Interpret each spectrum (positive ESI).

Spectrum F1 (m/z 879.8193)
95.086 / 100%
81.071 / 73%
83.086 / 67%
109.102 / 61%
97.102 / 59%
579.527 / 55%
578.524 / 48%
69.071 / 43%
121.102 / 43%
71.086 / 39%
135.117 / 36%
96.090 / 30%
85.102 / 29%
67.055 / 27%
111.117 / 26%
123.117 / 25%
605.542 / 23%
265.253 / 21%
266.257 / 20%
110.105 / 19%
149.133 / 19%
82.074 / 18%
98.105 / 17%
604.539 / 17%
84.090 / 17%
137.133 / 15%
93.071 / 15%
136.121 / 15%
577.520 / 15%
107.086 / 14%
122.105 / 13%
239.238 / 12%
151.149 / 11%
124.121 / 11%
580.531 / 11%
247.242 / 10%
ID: Best ion formula, uncertain: C55H108NO6+. The selected precursor is its M+1 isotope peak. Confidence 0.76. RT 11.8 min.

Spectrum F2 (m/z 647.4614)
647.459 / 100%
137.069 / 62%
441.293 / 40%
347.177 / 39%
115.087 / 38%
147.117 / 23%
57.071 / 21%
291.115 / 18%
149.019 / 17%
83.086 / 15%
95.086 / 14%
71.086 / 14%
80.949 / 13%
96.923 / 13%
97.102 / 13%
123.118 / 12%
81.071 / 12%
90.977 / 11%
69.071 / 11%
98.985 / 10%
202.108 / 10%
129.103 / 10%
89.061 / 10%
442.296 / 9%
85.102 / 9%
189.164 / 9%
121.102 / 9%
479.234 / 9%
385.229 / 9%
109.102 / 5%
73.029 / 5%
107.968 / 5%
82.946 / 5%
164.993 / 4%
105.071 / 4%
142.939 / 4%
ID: Low-mass fragments fit 147.117 C11H15+, 129.103 C6H13N2O+, 121.102 C9H13+, 115.087 C5H11N2O+, 109.102 C8H13+, 105.071 C8H9+, 97.102 C7H13+, 95.086 C7H11+, 89.061 C4H9O2+, 85.102 C6H13+, 83.086 C6H11+, 81.071 C6H9+, 73.029 C3H5O2+, 71.086 C5H11+, 69.071 C5H9+, 57.071 C4H9+. Formula: undetermined. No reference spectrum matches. RT 11.8 min.

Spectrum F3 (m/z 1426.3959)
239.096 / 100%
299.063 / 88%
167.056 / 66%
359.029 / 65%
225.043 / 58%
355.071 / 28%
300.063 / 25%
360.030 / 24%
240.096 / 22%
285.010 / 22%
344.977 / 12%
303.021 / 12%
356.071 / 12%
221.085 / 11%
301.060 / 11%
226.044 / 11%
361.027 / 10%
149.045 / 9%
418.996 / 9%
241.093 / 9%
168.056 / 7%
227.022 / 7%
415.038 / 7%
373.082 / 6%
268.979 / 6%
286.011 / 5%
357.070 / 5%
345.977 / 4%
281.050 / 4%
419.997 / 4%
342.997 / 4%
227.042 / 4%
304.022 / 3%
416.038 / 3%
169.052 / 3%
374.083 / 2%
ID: Reads as siloxane background ion. Confidence 0.95. RT 11.8 min.

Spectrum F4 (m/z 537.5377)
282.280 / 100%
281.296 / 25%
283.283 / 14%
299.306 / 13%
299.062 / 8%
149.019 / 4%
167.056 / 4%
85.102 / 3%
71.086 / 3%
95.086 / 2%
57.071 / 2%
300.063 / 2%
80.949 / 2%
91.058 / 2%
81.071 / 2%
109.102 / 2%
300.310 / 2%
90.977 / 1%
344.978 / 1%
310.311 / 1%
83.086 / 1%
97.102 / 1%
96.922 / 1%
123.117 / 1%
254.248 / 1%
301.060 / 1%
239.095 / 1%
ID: [M+H]+ of C34H68N2O2; a weak lead is N-[2-(hexadecanoylamino)ethyl]hexadecanamide, CCCCCCCCCCCCCCCC(=O)NCCNC(=O)CCCCCCCCCCCCCCC or something close to it. Likely class: Fatty Acyls. Confidence 0.66. RT 11.8 min.
Peak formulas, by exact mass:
281.296 C18H37N2+
282.280 C18H36NO+
299.306 C18H39N2O+
Chance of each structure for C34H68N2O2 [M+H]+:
N-[2-(hexadecanoylamino)ethyl]hexadecanamide, CCCCCCCCCCCCCCCC(=O)NCCNC(=O)CCCCCCCCCCCCCCC: 66%
something else: 34%

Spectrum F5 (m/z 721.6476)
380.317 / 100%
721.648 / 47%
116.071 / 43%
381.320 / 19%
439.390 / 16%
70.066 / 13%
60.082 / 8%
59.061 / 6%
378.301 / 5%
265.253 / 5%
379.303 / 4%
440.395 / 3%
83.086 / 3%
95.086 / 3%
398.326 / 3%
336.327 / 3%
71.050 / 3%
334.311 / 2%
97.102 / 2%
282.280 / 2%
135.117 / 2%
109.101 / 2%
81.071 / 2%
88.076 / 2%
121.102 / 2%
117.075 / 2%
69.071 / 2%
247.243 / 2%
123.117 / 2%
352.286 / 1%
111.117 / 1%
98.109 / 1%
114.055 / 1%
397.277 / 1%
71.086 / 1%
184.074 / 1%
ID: Low-mass fragments fit 116.071 C5H10NO2+, 70.066 C4H8N+, 60.082 C3H10N+, 59.061 C2H7N2+. Formula candidates: C44H85N2O5+ (score 0.20, explains 86%). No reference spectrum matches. RT 11.9 min.

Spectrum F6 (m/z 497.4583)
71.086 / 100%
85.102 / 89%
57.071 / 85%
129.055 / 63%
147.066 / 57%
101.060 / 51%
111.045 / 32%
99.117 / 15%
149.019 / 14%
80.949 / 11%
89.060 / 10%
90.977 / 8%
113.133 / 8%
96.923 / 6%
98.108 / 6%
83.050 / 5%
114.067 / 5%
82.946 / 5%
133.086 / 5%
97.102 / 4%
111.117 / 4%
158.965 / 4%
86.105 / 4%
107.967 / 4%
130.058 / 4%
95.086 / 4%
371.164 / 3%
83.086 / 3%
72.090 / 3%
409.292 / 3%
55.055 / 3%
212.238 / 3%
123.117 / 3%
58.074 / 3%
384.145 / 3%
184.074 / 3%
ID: Best ion formula, uncertain: C31H61O4+. Likely class: Fatty Acyls. A better scan would help confirm this. Confidence 0.88. RT 11.9 min.
Peak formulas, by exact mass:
57.071 C4H9+
71.086 C5H11+
83.050 C5H7O+
85.102 C6H13+
97.102 C7H13+
99.117 C7H15+
101.060 C5H9O2+
111.045 C6H7O2+
111.117 C8H15+
113.133 C8H17+
129.055 C6H9O3+
147.066 C6H11O4+

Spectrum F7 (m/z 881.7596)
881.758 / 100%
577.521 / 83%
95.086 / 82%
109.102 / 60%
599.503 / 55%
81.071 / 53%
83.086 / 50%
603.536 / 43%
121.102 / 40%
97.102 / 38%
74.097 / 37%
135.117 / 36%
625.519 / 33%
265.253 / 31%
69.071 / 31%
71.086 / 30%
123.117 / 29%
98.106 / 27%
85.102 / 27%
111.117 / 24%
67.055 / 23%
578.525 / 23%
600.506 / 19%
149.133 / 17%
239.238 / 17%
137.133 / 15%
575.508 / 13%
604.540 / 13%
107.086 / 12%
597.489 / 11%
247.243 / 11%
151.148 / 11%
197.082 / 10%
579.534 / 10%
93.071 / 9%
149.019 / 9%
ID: C55H102NaO6+; most likely C55H102O6 as [M+Na]+. No structure assigned. Likely class: Glycerolipids. Confidence 0.90. RT 11.9 min.
Peak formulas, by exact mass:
67.055 C5H7+
69.071 C5H9+
71.086 C5H11+
81.071 C6H9+
83.086 C6H11+
85.102 C6H13+
93.071 C7H9+
95.086 C7H11+
97.102 C7H13+
107.086 C8H11+
109.102 C8H13+
111.117 C8H15+
121.102 C9H13+
135.117 C10H15+
137.133 C10H17+
149.133 C11H17+
151.148 C11H19+
197.082 C10H13O4+
239.238 C16H31O+
247.243 C18H31+
265.253 C18H33O+
575.508 C37H67O4+
579.534 C35H72NaO4+
597.489 C37H66NaO4+
599.503 C37H68NaO4+
625.519 C39H70NaO4+
881.758 C55H102NaO6+ (precursor)

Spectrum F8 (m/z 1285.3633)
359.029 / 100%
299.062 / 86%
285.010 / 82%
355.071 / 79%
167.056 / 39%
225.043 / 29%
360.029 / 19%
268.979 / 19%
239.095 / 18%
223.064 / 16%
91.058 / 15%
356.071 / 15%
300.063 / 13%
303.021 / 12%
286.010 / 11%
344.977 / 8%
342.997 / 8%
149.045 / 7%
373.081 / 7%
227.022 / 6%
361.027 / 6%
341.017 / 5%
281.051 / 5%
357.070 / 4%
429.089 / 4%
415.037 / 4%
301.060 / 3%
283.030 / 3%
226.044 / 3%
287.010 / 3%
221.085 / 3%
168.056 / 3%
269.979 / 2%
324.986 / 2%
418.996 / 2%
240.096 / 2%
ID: Reads as siloxane background ion. Confidence 0.95. RT 11.9 min.

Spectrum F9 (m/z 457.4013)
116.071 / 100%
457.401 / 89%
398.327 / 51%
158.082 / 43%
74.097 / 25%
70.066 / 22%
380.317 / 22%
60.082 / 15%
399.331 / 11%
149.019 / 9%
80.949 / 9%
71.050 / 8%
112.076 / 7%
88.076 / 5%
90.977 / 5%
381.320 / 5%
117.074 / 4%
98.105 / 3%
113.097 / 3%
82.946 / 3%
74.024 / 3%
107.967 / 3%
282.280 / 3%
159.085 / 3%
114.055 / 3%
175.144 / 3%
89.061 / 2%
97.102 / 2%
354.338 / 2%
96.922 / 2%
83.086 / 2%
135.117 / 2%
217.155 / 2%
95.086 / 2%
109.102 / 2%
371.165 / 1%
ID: Formula candidates: C26H53N2O4+ (score 0.53, explains 74%). If right, neutral C26H52N2O4, [M+H]+. Assuming C26H53N2O4+: main product ions: 398.327 C23H44NO4+, 380.317 C23H42NO3+, 158.082 C7H12NO3+, 116.071 C5H10NO2+, 112.076 C6H10NO+, 88.076 C4H10NO+, 74.097 C4H12N+, 71.050 C4H7O+, 70.066 C4H8N+, 60.082 C3H10N+. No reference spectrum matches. RT 11.9 min.

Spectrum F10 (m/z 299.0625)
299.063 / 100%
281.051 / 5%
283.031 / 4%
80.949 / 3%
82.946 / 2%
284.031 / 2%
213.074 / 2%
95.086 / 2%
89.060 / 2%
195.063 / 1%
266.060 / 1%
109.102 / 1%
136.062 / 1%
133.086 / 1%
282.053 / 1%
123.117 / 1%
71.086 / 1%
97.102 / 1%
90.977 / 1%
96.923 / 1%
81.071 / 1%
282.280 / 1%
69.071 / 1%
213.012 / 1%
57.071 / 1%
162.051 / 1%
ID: Best ion formula, uncertain: C12H16N2O3PS+. Confidence 0.66. RT 11.9 min.
Peak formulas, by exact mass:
57.071 C4H9+
69.071 C5H9+
71.086 C5H11+
81.071 C6H9+
95.086 C7H11+
97.102 C7H13+
109.102 C8H13+
283.031 C11H12N2O3PS+ loss of CH4
299.063 C12H16N2O3PS+ (precursor)

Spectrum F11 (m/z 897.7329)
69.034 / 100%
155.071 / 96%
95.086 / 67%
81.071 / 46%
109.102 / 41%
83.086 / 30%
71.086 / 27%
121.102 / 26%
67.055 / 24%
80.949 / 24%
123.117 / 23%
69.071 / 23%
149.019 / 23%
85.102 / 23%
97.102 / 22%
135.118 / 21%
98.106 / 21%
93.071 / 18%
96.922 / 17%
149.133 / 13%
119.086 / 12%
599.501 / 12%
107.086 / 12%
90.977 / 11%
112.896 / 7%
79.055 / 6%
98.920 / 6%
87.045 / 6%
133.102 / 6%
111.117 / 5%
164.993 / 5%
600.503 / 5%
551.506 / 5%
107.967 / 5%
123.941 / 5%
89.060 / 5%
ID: Best ion formula, uncertain: C55H102KO6+. RT 11.9 min.
Peak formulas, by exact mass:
67.055 C5H7+
69.034 C4H5O+
69.071 C5H9+
71.086 C5H11+
79.055 C6H7+
81.071 C6H9+
83.086 C6H11+
85.102 C6H13+
87.045 C4H7O2+
93.071 C7H9+
95.086 C7H11+
97.102 C7H13+
107.086 C8H11+
109.102 C8H13+
111.117 C8H15+
119.086 C9H11+
121.102 C9H13+
133.102 C10H13+
135.118 C10H15+
149.133 C11H17+
155.071 C8H11O3+
551.506 C35H67O4+

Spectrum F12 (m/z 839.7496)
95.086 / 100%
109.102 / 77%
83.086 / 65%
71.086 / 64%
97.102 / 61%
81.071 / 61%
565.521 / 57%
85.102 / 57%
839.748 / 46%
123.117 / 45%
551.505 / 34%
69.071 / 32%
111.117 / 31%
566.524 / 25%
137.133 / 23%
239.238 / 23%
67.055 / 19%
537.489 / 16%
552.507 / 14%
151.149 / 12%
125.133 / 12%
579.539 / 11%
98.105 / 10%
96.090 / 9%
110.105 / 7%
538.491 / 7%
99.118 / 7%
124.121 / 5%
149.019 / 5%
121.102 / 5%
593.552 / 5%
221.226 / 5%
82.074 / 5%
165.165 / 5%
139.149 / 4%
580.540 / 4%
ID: Best ion formula, uncertain: C53H100NaO5+. RT 12.0 min.
Peak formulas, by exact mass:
67.055 C5H7+
69.071 C5H9+
71.086 C5H11+
81.071 C6H9+
83.086 C6H11+
85.102 C6H13+
95.086 C7H11+
97.102 C7H13+
99.118 C7H15+
109.102 C8H13+
111.117 C8H15+
121.102 C9H13+
125.133 C9H17+
137.133 C10H17+
139.149 C10H19+
151.149 C11H19+
165.165 C12H21+
239.238 C16H31O+
579.539 C37H71O4+
839.748 C53H100NaO5+ (precursor)

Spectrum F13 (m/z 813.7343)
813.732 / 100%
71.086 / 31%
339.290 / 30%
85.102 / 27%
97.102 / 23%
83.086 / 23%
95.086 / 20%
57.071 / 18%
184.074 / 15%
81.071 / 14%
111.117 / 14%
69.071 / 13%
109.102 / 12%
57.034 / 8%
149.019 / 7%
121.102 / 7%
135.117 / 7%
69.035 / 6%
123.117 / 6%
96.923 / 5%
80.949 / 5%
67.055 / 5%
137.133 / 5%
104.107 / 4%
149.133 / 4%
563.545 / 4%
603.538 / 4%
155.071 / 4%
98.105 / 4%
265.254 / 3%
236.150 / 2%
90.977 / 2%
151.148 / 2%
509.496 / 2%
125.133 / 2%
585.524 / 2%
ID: Low-mass fragments fit 155.071 C8H11O3+, 151.148 C11H19+, 149.133 C11H17+, 137.133 C10H17+, 135.117 C10H15+, 125.133 C9H17+, 121.102 C9H13+, 111.117 C8H15+, 109.102 C8H13+, 104.107 C5H14NO+, 97.102 C7H13+, 95.086 C7H11+, 85.102 C6H13+, 83.086 C6H11+, 81.071 C6H9+, 71.086 C5H11+, 69.071 C5H9+, 69.035 C4H5O+, 67.055 C5H7+, 57.071 C4H9+, 57.034 C3H5O+. Formula: undetermined. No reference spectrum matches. RT 12.0 min.

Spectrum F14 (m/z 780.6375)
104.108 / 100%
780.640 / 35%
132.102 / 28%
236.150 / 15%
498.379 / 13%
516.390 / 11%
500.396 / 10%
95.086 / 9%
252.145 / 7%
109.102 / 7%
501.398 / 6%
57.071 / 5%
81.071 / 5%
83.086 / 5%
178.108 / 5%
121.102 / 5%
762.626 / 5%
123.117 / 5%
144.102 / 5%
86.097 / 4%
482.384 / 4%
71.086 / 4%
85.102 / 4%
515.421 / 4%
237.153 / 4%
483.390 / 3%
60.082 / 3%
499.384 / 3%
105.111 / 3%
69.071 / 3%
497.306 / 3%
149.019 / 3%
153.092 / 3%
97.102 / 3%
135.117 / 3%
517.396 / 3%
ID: C46H86NO8+; most likely C46H85NO8 as [M+H]+. No structure assigned. Confidence 0.73. RT 12.1 min.
Peak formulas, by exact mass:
57.071 C4H9+
81.071 C6H9+
83.086 C6H11+
86.097 C5H12N+
95.086 C7H11+
104.108 C5H14NO+
109.102 C8H13+
121.102 C9H13+
132.102 C6H14NO2+
144.102 C7H14NO2+
178.108 C7H16NO4+
236.150 C10H22NO5+
252.145 C10H22NO6+
498.379 C28H52NO6+
500.396 C28H54NO6+
516.390 C28H54NO7+
762.626 C46H84NO7+ loss of H2O
780.640 C46H86NO8+ (precursor)

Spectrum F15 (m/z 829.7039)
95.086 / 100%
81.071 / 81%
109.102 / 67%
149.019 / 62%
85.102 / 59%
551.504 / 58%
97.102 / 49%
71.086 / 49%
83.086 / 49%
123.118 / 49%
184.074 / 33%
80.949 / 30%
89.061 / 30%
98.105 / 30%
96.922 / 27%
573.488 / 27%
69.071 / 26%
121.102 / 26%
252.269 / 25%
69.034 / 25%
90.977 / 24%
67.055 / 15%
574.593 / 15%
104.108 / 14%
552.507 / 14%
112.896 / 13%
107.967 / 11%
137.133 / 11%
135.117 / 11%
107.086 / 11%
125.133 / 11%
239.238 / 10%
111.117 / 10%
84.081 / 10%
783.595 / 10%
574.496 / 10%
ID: Low-mass fragments fit 137.133 C10H17+, 135.117 C10H15+, 125.133 C9H17+, 121.102 C9H13+, 111.117 C8H15+, 109.102 C8H13+, 107.086 C8H11+, 104.108 C5H14NO+, 97.102 C7H13+, 95.086 C7H11+, 89.061 C4H9O2+, 85.102 C6H13+, 84.081 C5H10N+, 83.086 C6H11+, 81.071 C6H9+, 71.086 C5H11+, 69.071 C5H9+, 69.034 C4H5O+, 67.055 C5H7+. Formula: undetermined. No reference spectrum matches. RT 12.1 min.

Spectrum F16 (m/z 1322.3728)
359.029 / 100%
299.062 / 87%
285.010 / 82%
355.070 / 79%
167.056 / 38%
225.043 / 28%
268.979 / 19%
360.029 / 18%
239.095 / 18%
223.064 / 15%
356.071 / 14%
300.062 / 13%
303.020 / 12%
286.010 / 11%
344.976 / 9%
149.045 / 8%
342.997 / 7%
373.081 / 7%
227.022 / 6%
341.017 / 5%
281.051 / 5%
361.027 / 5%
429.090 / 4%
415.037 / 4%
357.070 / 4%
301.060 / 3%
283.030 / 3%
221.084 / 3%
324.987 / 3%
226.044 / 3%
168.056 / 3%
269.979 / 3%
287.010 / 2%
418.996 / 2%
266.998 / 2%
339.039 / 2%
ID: Reads as siloxane background ion. Confidence 0.95. RT 12.1 min.

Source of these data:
Organism: Mus musculus
MS platform: Q Exactive Plus
Study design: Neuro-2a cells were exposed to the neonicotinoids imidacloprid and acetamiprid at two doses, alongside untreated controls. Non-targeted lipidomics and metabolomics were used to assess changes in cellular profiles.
Run details: strain: Neuro-2a; material: cells; treatment: untreated control; dose: 0
Study: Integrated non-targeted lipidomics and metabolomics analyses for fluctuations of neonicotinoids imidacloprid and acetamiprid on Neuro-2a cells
